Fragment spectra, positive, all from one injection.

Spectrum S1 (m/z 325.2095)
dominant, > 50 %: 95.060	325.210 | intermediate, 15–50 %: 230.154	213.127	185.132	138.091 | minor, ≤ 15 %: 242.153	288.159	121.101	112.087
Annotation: Ion formula probably C20H26N3O+. The selected precursor is its M+1 isotope peak. RT 6.2 min.

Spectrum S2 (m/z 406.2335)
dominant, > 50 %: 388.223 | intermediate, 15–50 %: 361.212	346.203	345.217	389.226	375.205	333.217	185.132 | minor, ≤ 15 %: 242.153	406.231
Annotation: Ion formula probably C21H32N3O5+. RT 5.9 min.
Peaks: 185.132 C14H17+; 242.153 C16H20NO+ (loss of C5H12N2O4); 333.217 C19H29N2O3+ (loss of C2H3NO2); 345.217 C20H29N2O3+ (loss of CH3NO2); 361.212 C20H29N2O4+ (loss of CH3NO); 388.223 C21H30N3O4+ (loss of H2O); 406.231 C21H32N3O5+ precursor

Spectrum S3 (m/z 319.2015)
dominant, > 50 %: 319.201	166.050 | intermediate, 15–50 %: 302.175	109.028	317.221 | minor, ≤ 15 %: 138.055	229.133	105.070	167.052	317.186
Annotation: Ion C18H27N2O3+, likely [M+NH4]+ of C18H23NO3; structure open. RT 6.2 min.
Peaks: 105.070 C8H9+; 109.028 C6H5O2+; 138.055 C7H8NO2+ (loss of C11H19NO); 166.050 C8H8NO3+ (loss of C10H19N); 229.133 C14H17N2O+ (loss of C4H10O2); 302.175 C18H24NO3+ (loss of NH3); 319.201 C18H27N2O3+ precursor

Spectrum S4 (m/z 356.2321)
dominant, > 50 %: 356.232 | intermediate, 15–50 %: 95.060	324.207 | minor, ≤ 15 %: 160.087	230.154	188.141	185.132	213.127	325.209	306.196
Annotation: Mass differences fit CH4O to 324.207. Small ions: 160.087 C9H10N3+, 95.060 C5H7N2+. Candidate ion formulas, none certain: C21H30N3O2+ 0.46. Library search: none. RT 5.7 min.

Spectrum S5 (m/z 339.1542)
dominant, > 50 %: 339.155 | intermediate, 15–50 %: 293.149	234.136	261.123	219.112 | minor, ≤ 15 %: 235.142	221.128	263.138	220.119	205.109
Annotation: Mass differences fit CH2O2 to 293.149. Candidate ion formulas, none certain: C16H23N2O6+ 0.88. The first would be C16H22N2O6 as [M+H]+. Under C16H23N2O6+: main product ions: 293.149 C15H21N2O4+, 263.138 C14H19N2O3+, 261.123 C14H17N2O3+, 221.128 C12H17N2O2+, 219.112 C12H15N2O2+. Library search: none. RT 4.5 min.

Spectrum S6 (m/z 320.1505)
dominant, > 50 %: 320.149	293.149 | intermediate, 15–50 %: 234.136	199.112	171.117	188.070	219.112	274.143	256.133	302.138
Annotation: Probably not a sample metabolite as such: calcium adduct ion, CaC14H24N4O2+. RT 5.2 min.

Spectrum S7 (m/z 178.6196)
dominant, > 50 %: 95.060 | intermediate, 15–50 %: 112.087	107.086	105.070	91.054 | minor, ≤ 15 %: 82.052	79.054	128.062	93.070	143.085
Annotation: No confident formula. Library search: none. RT 5.7 min.

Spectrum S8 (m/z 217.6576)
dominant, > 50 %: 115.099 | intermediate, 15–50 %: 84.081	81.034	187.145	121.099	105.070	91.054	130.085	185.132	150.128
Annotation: No confident formula. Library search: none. RT 5.7 min.

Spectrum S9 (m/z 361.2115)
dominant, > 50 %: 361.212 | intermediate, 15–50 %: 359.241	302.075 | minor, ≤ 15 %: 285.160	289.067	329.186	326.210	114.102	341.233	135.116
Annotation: Mass differences fit CH4O to 329.186. Small ions: 114.102 C5H12N3+. No confident formula. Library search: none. RT 6.0 min.

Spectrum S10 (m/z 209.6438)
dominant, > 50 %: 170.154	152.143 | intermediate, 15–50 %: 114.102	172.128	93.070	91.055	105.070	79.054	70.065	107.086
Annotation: No confident formula. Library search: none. RT 6.0 min.

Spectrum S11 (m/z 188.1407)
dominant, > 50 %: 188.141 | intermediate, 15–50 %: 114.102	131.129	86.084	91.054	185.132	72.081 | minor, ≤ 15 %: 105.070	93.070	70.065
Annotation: Small ions: 114.102 C5H12N3+, 93.070 C7H9+, 72.081 C4H10N+, 70.065 C4H8N+. No confident formula. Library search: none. RT 5.5 min.

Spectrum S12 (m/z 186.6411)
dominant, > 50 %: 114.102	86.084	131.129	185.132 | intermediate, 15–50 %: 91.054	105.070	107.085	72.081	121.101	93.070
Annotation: No confident formula. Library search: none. RT 5.5 min.

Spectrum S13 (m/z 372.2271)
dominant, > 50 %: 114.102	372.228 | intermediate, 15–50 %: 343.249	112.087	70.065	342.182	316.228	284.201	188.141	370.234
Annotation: Small ions: 114.102 C5H12N3+, 70.065 C4H8N+. No confident formula. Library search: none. RT 5.6 min.

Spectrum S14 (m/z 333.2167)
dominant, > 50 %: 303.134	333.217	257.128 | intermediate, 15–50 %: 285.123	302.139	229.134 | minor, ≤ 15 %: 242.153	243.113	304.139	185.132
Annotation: Mass differences fit C3H9NO2 to 242.153. No confident formula. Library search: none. RT 6.0 min.

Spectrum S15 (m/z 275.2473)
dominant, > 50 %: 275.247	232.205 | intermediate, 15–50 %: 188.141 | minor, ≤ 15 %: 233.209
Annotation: Ion C18H31N2+, likely [M+H]+ of C18H30N2; structure open. RT 5.6 min.
Peaks: 232.205 C16H26N+ (loss of C2H5N); 275.247 C18H31N2+ precursor

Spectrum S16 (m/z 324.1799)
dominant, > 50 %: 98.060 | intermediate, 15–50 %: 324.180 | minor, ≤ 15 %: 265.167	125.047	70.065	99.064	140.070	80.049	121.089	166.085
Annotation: Candidate ion formulas, none certain: C17H26NO5+ 0.71. Under C17H26NO5+: assigned ions: 140.070 C7H10NO2+, 98.060 C5H8NO+, 80.049 C5H6N+, 70.065 C4H8N+. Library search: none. RT 5.0 min.

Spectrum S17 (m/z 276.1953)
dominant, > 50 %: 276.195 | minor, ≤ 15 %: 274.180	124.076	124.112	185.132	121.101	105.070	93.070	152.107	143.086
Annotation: Ion C17H26NO2+, likely [M+H]+ of C17H25NO2; structure open. RT 6.2 min.
Structure candidates for C17H25NO2 [M+H]+, most likely first: Lycoflexine, CC1CC(=O)C23CCCN4CCCC2(C4)C(=O)CC3C1 (9%); Magellanine, CC1=CC(=O)C23CC4CN(C)CCC4C2C(O)CC3C1 (4%); COC(=O)C1=C2CC3CN4CCCC(CC1)C24CC3C (in silico) (4%); none of these (83%)
Peaks: 93.070 C7H9+ (loss of C10H17NO2); 105.070 C8H9+ (loss of C9H17NO2); 124.076 C7H10NO+ (loss of C10H16O); 124.112 C8H14N+ (loss of C9H12O2); 143.086 C11H11+ (loss of C6H15NO2); 152.107 C9H14NO+ (loss of C8H12O); 185.132 C14H17+ (loss of C3H9NO2); 276.195 C17H26NO2+ precursor

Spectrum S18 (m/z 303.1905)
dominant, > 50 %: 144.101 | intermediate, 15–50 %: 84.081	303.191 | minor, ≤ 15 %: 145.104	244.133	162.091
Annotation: Ion formula probably C14H27N2O5+. RT 4.4 min.
Structure candidates for C14H26N2O5 [M+H]+, most likely first: COC(=O)C(CCCCNC(C)=O)NC(=O)OC(C)(C)C (15%); none of these (85%)
Peaks: 84.081 C5H10N+; 144.101 C7H14NO2+ (loss of C7H13NO3); 162.091 C10H12NO+ (loss of C4H15NO4); 303.191 C14H27N2O5+ precursor

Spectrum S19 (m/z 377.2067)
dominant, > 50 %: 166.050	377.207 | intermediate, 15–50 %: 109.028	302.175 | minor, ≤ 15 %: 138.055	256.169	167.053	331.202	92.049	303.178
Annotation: Ion C20H29N2O5+, likely [M+H]+ of C20H28N2O5; structure open. RT 6.2 min.
Peaks: 92.049 C6H6N+; 109.028 C6H5O2+; 138.055 C7H8NO2+; 166.050 C8H8NO3+; 256.169 C17H22NO+ (loss of C3H7NO4); 302.175 C18H24NO3+ (loss of C2H5NO2); 331.202 C19H27N2O3+ (loss of CH2O2); 377.207 C20H29N2O5+ precursor

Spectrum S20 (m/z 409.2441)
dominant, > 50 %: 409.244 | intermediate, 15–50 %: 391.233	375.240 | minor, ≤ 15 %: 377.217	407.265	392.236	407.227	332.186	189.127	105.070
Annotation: Ion formula probably C20H33N4O5+. RT 5.2 min.
Peaks: 105.070 C8H9+; 189.127 C13H17O+; 332.186 C19H26NO4+ (loss of CH7N3O); 377.217 C19H29N4O4+ (loss of CH4O); 391.233 C20H31N4O4+ (loss of H2O); 409.244 C20H33N4O5+ precursor

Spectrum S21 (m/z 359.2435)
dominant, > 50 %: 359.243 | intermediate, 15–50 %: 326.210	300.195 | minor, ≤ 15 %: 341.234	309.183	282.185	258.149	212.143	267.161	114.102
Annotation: Ion formula probably C20H31N4O2+. RT 5.9 min.
Peaks: 114.102 C5H12N3+; 212.143 C15H18N+ (loss of C5H13N3O2); 258.149 C16H20NO2+ (loss of C4H11N3); 267.161 C18H21NO+•; 282.185 C19H24NO+ (loss of CH7N3O); 300.195 C19H26NO2+ (loss of CH5N3); 309.183 C19H23N3O+•; 326.210 C19H26N4O+•; 341.234 C20H29N4O+ (loss of H2O); 359.243 C20H31N4O2+ precursor

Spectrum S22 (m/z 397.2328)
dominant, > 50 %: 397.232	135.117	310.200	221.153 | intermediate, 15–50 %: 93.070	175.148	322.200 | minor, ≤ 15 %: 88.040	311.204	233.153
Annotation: Mass differences fit C2H5NO2 to 322.200. Candidate ion formulas, none certain: C20H33N2O6+ 0.65. The first would be C20H32N2O6 as [M+H]+. Under C20H33N2O6+: assigned ions: 322.200 C18H28NO4+, 310.200 C17H28NO4+, 233.153 C15H21O2+, 221.153 C14H21O2+, 175.148 C13H19+, 93.070 C7H9+, 88.040 C3H6NO2+. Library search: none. RT 5.7 min.

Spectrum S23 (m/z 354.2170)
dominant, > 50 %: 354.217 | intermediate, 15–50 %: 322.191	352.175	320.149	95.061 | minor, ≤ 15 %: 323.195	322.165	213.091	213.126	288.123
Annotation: Ion formula probably C21H28N3O2+. RT 6.1 min.
Peaks: 95.061 C5H7N2+; 213.091 C14H13O2+ (loss of C7H15N3); 213.126 C13H15N3+•; 322.191 C20H24N3O+ (loss of CH4O); 354.217 C21H28N3O2+ precursor

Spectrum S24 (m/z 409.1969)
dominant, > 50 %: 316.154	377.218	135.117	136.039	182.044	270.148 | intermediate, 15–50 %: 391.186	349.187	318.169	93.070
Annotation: Mass differences fit H2O to 391.186. Small ions: 93.070 C7H9+. No confident formula. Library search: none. RT 5.7 min.

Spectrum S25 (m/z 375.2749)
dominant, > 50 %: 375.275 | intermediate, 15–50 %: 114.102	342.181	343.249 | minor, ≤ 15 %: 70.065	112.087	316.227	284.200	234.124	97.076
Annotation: Mass differences fit CH4O to 343.249. Small ions: 114.102 C5H12N3+, 112.087 C5H10N3+, 97.076 C5H9N2+, 70.065 C4H8N+. No confident formula. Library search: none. RT 5.5 min.

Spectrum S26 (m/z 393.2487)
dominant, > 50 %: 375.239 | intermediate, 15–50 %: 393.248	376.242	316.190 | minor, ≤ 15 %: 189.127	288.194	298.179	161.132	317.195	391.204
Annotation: Ion C20H33N4O4+, likely [M+H]+ of C20H32N4O4; structure open. RT 5.1 min.
Peaks: 189.127 C13H17O+; 288.194 C18H26NO2+ (loss of C2H7N3O2); 298.179 C19H24NO2+ (loss of CH9N3O2); 316.190 C19H26NO3+ (loss of CH7N3O); 375.239 C20H31N4O3+ (loss of H2O); 393.248 C20H33N4O4+ precursor

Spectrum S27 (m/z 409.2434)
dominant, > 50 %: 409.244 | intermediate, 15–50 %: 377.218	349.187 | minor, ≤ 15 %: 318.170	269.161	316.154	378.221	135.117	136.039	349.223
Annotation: Mass differences fit CH4O to 377.218, C2H4O2 to 349.223. Candidate ion formulas, none certain: C20H33N4O5+ 0.44. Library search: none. RT 5.8 min.

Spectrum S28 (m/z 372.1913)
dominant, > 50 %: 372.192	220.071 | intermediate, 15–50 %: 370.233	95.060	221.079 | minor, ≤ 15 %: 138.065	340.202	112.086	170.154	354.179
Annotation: Small ions: 138.065 C6H8N3O+, 112.086 C5H10N3+, 95.060 C5H7N2+. No confident formula. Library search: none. RT 5.8 min.

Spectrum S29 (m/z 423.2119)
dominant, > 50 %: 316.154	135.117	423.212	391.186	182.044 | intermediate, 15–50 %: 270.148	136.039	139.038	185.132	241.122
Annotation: Ion C21H31N2O7+, likely [M+H]+ of C21H30N2O7; structure open. RT 6.0 min.
Peaks: 136.039 C7H6NO2+; 139.038 C7H7O3+; 182.044 C8H8NO4+; 185.132 C14H17+; 241.122 C16H17O2+ (loss of C5H14N2O5); 270.148 C17H20NO2+ (loss of C4H11NO5); 316.154 C18H22NO4+ (loss of C3H9NO3); 391.186 C20H27N2O6+ (loss of CH4O); 423.212 C21H31N2O7+ precursor

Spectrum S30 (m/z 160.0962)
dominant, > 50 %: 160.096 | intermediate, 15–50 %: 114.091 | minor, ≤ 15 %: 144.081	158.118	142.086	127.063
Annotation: Ion C7H14NO3+, likely [M+H]+ of C7H13NO3; structure open. RT 2.1 min.
Structure candidates for C7H13NO3 [M+H]+, most likely first: Betonicine, C[N+]1(C)CC(O)CC1C(=O)[O-] (34%); 4-hydroxy-1-methylpiperidine-2-carboxylic acid, CN1CCC(O)CC1C(=O)O (4%); none of these (62%)
Peaks: 114.091 C6H12NO+ (loss of CH2O2); 142.086 C7H12NO2+ (loss of H2O); 160.096 C7H14NO3+ precursor

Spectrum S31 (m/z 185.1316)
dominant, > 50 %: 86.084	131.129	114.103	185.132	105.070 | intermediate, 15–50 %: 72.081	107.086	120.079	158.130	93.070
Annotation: Mass differences fit C6H6 to 107.086. Small ions: 107.086 C8H11+, 105.070 C8H9+, 93.070 C7H9+. No confident formula. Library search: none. RT 5.7 min.

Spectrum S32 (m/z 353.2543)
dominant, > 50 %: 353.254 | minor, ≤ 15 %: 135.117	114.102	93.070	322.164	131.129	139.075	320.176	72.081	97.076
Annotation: Small ions: 131.129 C5H15N4+, 114.102 C5H12N3+, 97.076 C5H9N2+, 93.070 C7H9+, 72.081 C4H10N+. Candidate ion formulas, none certain: C18H33N4O3+ 0.19. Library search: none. RT 5.9 min.

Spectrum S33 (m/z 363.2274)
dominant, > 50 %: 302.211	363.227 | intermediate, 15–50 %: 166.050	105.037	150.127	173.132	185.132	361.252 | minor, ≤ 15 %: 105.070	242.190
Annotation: Ion formula probably C20H31N2O4+. RT 6.2 min.
Peaks: 105.070 C8H9+; 150.127 C10H16N+; 166.050 C8H8NO3+ (loss of C12H23NO); 173.132 C13H17+ (loss of C7H14N2O4); 185.132 C14H17+ (loss of C6H14N2O4); 242.190 C17H24N+ (loss of C3H7NO4); 302.211 C19H28NO2+ (loss of CH3NO2); 363.227 C20H31N2O4+ precursor

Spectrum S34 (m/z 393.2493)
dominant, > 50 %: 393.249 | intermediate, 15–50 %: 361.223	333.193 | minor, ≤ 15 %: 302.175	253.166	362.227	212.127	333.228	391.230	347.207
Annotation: Ion C20H33N4O4+, likely [M+H]+ of C20H32N4O4; structure open. RT 5.9 min.
Peaks: 253.166 C12H21N4O2+ (loss of C8H12O2); 302.175 C18H24NO3+ (loss of C2H9N3O); 333.193 C17H25N4O3+ (loss of C3H8O); 333.228 C18H29N4O2+ (loss of C2H4O2); 347.207 C18H27N4O3+ (loss of C2H6O); 361.223 C19H29N4O3+ (loss of CH4O); 393.249 C20H33N4O4+ precursor

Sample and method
Species: Dysidea (sponge)
This injection: material: frozen sponge tissue; method: C18 reversed phase, positive ESI, Bruker ImpactII Qq-TOF; extract: dichloromethane-methanol (1:1); setting: Solomon Islands
Title: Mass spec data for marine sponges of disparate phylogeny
